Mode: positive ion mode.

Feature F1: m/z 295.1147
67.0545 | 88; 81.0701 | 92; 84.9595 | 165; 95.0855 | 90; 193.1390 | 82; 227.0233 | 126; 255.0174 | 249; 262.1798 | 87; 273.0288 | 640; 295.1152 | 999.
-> Small ions: 95.0855 C7H11+, 81.0701 C6H9+, 67.0545 C5H7+. It comes off at 243 s.

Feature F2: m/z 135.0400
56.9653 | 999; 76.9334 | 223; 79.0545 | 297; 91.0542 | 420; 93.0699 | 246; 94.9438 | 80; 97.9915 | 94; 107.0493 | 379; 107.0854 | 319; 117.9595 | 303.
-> Small ions: 79.0545 C6H7+. It comes off at 137 s.

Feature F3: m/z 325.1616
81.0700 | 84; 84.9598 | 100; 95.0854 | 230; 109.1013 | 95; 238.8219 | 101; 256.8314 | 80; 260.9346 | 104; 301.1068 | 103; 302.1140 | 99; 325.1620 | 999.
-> Best ion formula, uncertain: C15H26NaO6+. The call may need more than this one scan. It comes off at 306 s.

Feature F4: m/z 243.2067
79.0544 | 238 "C6H7+"; 81.0700 | 440 "C6H9+"; 83.0856 | 154 "C6H11+"; 93.0698 | 402 "C7H9+"; 107.0856 | 350 "C8H11+"; 110.0965 | 249 "C7H12N+"; 121.1010 | 149 "C9H13+"; 124.1120 | 341 "C8H14N+"; 180.1749 | 999 "C12H22N+ (loss of CH5NO2)"; 208.1691 | 475 "C13H22NO+ (loss of H2O + NH3)".
-> C13H27N2O2+; most likely C13H23NO2 as [M+NH4]+. No structure assigned. It comes off at 271 s.
Ranked candidates for C13H23NO2 [M+NH4]+: 12-cyanododecanoic acid, N#CCCCCCCCCCCCC(=O)O, p=0.32 | something else, p=0.68

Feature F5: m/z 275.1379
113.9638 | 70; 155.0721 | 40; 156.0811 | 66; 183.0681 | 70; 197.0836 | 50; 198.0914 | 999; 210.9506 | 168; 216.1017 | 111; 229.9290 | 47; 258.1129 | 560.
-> Tentative formulas, best first: C15H19N2O3+ (62% of fragment height). Top candidate: [M+H]+ of C15H18N2O3. If C15H19N2O3+: fragments: 258.1129 C15H16NO3+, 216.1017 C13H14NO2+, 198.0914 C13H12NO+, 156.0811 C11H10N+. It comes off at 139 s.

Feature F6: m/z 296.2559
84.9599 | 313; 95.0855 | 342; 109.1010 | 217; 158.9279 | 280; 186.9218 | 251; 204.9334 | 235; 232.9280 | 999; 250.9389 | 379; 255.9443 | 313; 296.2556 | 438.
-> The ion is C16H35NNaO2+. Another ion of the same compound would help confirm this. Much of the strong signal is not assigned to this ion. It comes off at 301 s.

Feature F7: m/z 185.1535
67.0546 | 622 "C5H7+"; 71.0494 | 294 "C4H7O+"; 81.0700 | 261 "C6H9+"; 84.9598 | 576; 85.0649 | 242 "C5H9O+"; 93.0699 | 335 "C7H9+ (loss of C4H12O2)"; 107.0855 | 329 "C8H11+ (loss of C3H10O2)"; 109.1012 | 999 "C8H13+ (loss of C3H8O2)"; 149.1325 | 388 "C11H17+ (loss of 2 H2O)"; 185.1535 | 514 "precursor".
-> C11H21O2+; most likely C11H20O2 as [M+H]+. No structure assigned. It comes off at 261 s.

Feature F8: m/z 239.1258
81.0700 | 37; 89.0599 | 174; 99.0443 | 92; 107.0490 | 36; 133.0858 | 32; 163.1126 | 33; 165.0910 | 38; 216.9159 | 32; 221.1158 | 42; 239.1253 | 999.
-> Losses from the precursor: H2O to 221.1158. Small ions: 133.0858 C6H13O3+, 107.0490 C7H7O+, 99.0443 C5H7O2+, 89.0599 C4H9O2+, 81.0700 C6H9+. It comes off at 189 s.

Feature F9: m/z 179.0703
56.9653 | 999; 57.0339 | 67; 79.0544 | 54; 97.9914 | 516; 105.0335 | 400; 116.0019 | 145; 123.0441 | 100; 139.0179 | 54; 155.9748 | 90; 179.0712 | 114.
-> Best ion formula, uncertain: C10H11O3+. The call may need more than this one scan. Much of the strong signal is not assigned to this ion. It comes off at 166 s.

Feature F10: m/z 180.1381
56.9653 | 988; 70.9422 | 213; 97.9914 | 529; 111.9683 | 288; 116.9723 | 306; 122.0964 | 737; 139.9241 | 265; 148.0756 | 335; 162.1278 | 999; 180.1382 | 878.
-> Best ion formula, uncertain: C11H18NO+. Much of the strong signal is not assigned to this ion. It comes off at 33 s.

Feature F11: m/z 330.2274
84.0807 | 60 "C5H10N+"; 116.1070 | 999 "C6H14NO+"; 123.1168 | 252 "C9H15+"; 125.0349 | 45; 166.1558 | 46; 175.9403 | 48; 265.7917 | 49; 271.2019 | 190; 314.9543 | 49; 330.2272 | 363 "precursor".
-> C17H32NO5+; most likely C17H31NO5 as [M+H]+. No structure assigned. Likely class: Fatty Acyls. This scan alone may not settle the call. It comes off at 156 s.
Ranked candidates for C17H31NO5 [M+H]+: COCCN1C(C)(C)CC(OC(=O)CCCC(=O)O)CC1(C)C (in silico), p=0.08 | COCCN1C(C)(C)CC(OC(=O)CCC(=O)OC)CC1(C)C (in silico), p=0.06 | something else, p=0.86

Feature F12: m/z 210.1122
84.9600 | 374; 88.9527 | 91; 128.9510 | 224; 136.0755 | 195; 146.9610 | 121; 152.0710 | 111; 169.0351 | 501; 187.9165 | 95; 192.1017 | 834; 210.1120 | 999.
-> The ion is C11H16NO3+. It comes off at 25 s.

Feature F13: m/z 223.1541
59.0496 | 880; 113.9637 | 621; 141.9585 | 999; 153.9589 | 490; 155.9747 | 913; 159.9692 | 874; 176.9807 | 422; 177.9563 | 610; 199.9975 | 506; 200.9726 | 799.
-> C10H23O5+; most likely C10H22O5 as [M+H]+. No structure assigned. Much of the strong signal is not assigned to this ion. It comes off at 126 s.

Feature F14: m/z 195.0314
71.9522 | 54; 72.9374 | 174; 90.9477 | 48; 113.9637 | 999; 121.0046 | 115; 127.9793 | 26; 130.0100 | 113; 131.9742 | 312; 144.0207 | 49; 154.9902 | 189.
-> Reads as inorganic or metal-containing ion. It comes off at 300 s.

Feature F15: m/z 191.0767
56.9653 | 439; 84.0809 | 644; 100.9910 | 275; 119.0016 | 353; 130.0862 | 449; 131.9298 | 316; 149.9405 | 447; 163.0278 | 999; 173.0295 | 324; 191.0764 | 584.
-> Small ions: 130.0862 C6H12NO2+. It comes off at 20 s.

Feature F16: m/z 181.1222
56.9653 | 999; 97.9913 | 426; 105.0699 | 230 "C8H9+ (loss of C3H8O2)"; 116.9722 | 326; 121.1011 | 719 "C9H13+ (loss of C2H4O2)"; 123.0803 | 382 "C8H11O+ (loss of C3H6O)"; 140.0683 | 266; 145.1013 | 181 "C11H13+ (loss of 2 H2O)"; 163.1118 | 765 "C11H15O+ (loss of H2O)"; 181.1220 | 420 "precursor".
-> [M+H]+ of C11H16O2; best candidate, uncertain: Dihydroactinidiolide, CC1(C)CCCC2(C)OC(=O)C=C12. It comes off at 168 s.
Ranked candidates for C11H16O2 [M+H]+: Dihydroactinidiolide, CC1(C)CCCC2(C)OC(=O)C=C12, p=0.56 | 6,6,8-trimethyl-2-oxabicyclo[3.3.1]non-7-en-3-one, CC1=CC(C)(C)C2CC(=O)OC1C2, p=0.03 | 5-(but-3-en-1-yl)-3-propylfuran-2(5H)-one, C=CCCC1C=C(CCC)C(=O)O1, p=0.03 | something else, p=0.38

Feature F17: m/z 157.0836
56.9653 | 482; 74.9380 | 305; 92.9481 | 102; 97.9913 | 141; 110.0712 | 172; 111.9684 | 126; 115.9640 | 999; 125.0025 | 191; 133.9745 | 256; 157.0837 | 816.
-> Best ion formula, uncertain: C6H14NaO3+. Another ion of the same compound would help confirm this. Much of the strong signal is not assigned to this ion. It comes off at 38 s.

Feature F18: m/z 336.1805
54.0666 | 30; 69.0339 | 71 "C4H5O+"; 80.9589 | 32; 83.9094 | 36; 84.9602 | 39; 106.0789 | 31; 190.1221 | 312 "C12H16NO+"; 208.1336 | 52 "C12H18NO2+"; 212.8896 | 46; 336.1812 | 999 "precursor".
-> C18H26NO5+; most likely C18H25NO5 as [M+H]+. No structure assigned. This scan alone may not settle the call. It comes off at 163 s.
Ranked candidates for C18H25NO5 [M+H]+: CC(C)(C)OC(=O)Nc1ccc(O)cc1C1(C(=O)O)CCCCC1, p=0.09 | COc1ccc(C2(C(=O)O)CCCC2)c(NC(=O)OC(C)(C)C)c1, p=0.04 | COc1ccc(NC(=O)OC(C)(C)C)c(C2(C(=O)O)CCCC2)c1, p=0.04 | CC(C)(C)OC(=O)Nc1c(O)cccc1C1(C(=O)O)CCCCC1, p=0.04 | something else, p=0.79

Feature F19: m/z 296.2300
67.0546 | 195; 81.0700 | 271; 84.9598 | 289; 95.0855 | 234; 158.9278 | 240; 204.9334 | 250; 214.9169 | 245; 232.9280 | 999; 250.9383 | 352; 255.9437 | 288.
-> The ion is C18H31O3+. The selected precursor is its M+1 isotope peak. It comes off at 308 s.

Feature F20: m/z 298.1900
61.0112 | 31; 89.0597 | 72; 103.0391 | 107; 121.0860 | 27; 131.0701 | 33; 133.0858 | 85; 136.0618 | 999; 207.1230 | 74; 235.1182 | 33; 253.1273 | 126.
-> Small ions: 133.0858 C6H13O3+, 89.0597 C4H9O2+. It comes off at 56 s.

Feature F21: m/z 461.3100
67.0548 | 283 "C5H7+"; 81.0701 | 252 "C6H9+"; 83.0491 | 238 "C5H7O+"; 95.0856 | 421 "C7H11+"; 109.1015 | 248 "C8H13+"; 111.0444 | 262 "C6H7O2+"; 129.0546 | 386 "C6H9O3+"; 279.2315 | 999 "C18H31O2+"; 287.8758 | 218; 401.9053 | 259.
-> Best ion formula, uncertain: C24H45O8+. It comes off at 307 s.

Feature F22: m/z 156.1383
56.9653 | 50; 58.0656 | 999 "C3H8N+ (loss of C6H10O)"; 72.9374 | 52; 83.0493 | 74 "C5H7O+ (loss of C4H11N)"; 95.0604 | 35; 110.0713 | 552; 113.9637 | 45; 114.9654 | 35; 115.9641 | 123; 156.1384 | 217 "precursor".
-> Likely Triacetonamine, CC1(C)CC(=O)CC(C)(C)N1 (C9H17NO, [M+H]+). It comes off at 23 s.
Ranked candidates for C9H17NO [M+H]+: Triacetonamine, CC1(C)CC(=O)CC(C)(C)N1, p=0.77 | something else, p=0.23

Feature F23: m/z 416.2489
59.0496 | 179 "C3H7O+"; 72.0810 | 22; 86.0966 | 26; 89.0597 | 366 "C4H9O2+"; 103.0386 | 31; 103.0750 | 27; 117.0546 | 999 "C5H9O3+"; 133.0858 | 206 "C6H13O3+"; 161.0806 | 78 "C7H13O4+"; 177.1120 | 68 "C8H17O4+".
-> Likely COC(=O)COCCOCCOCCOCCOCCOCCOCCO (C17H34O10, [M+NH4]+). Likely class: Carboxylic acids and derivatives. It comes off at 171 s.
Ranked candidates for C17H34O10 [M+NH4]+: COC(=O)COCCOCCOCCOCCOCCOCCOCCO, p=0.70 | O=C(O)CCOCCOCCOCCOCCOCCOCCOCCO, p=0.04 | something else, p=0.26

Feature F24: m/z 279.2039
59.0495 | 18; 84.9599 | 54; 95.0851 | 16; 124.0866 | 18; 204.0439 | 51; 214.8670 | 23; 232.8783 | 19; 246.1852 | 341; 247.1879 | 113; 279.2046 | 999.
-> Small ions: 59.0495 C3H7O+. It comes off at 245 s.

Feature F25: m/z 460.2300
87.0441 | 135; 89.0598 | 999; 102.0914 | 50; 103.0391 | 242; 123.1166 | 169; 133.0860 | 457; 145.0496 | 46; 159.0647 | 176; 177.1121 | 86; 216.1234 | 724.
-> Tentative formulas, best first: C18H39NO10P+ (92% of fragment height). If C18H39NO10P+: main product ions: 216.1234 C10H18NO4+, 177.1121 C8H17O4+, 159.0647 C7H11O4+, 145.0496 C6H9O4+, 133.0860 C6H13O3+, 123.1166 C9H15+, 103.0391 C4H7O3+, 102.0914 C5H12NO+, 89.0598 C4H9O2+, 87.0441 C4H7O2+. It comes off at 163 s.

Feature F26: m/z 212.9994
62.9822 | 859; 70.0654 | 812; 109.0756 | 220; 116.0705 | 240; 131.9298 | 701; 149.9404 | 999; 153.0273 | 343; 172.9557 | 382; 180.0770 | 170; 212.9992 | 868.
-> No annotation. It comes off at 20 s.

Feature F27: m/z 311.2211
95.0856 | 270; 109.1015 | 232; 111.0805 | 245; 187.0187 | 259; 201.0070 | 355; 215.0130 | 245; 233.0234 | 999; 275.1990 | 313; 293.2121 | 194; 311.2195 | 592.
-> Best ion formula, uncertain: C18H31O4+. This scan alone may not settle the call. It comes off at 265 s.

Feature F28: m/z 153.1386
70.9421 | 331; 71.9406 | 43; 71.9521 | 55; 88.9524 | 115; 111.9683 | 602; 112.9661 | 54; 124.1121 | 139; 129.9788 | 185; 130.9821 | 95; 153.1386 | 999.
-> Best ion formula, uncertain: C9H17N2+. Another ion of the same compound would help confirm this. Much of the strong signal is not assigned to this ion. It comes off at 31 s.

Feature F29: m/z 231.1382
67.0546 | 291 "C5H7+"; 81.0699 | 81 "C6H9+"; 105.0334 | 188 "C7H5O+"; 105.9627 | 78; 109.1012 | 999 "C8H13+"; 111.1161 | 48 "C8H15+"; 143.0846 | 70 "C11H11+ (loss of C4H8O2)"; 174.1282 | 51; 231.1384 | 197 "precursor".
-> Best ion formula, uncertain: C15H19O2+. It comes off at 244 s.
Ranked candidates for C15H18O2 [M+H]+: 2-(cyclohexen-1-yl)ethyl benzoate, O=C(OCCC1=CCCCC1)c1ccccc1, p=0.20 | (6-methylcyclohex-3-en-1-yl)methyl benzoate, CC1CC=CCC1COC(=O)c1ccccc1, p=0.06 | 2-bicyclo[2.2.1]heptanylmethyl benzoate, O=C(OCC1CC2CCC1C2)c1ccccc1, p=0.04 | (3-methyl-2-bicyclo[2.2.1]heptanyl) benzoate, CC1C2CCC(C2)C1OC(=O)c1ccccc1, p=0.04 | something else, p=0.66

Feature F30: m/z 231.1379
81.0700 | 113 "C6H9+"; 95.0852 | 115 "C7H11+"; 105.9630 | 241; 119.0847 | 105 "C9H11+"; 131.0855 | 108 "C10H11+"; 149.9530 | 98; 167.9639 | 115; 185.1327 | 229 "C14H17+ (loss of CH2O2)"; 213.1276 | 143 "C15H17O+ (loss of H2O)"; 231.1380 | 999 "precursor".
-> The ion is C15H19O2+. It comes off at 276 s.

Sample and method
Organism or sample type: Mus musculus
Mass spectrometer: Q Exactive
Material: serum
Treatment: control (no sleep deprivation)
Method: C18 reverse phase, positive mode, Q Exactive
Extract: methanol-water (4:1)
Health: healthy
Strain: C57BL/6N
Title: ONR Primary - plasma
Tags: sleep, GNPS, plasma, metabolomics
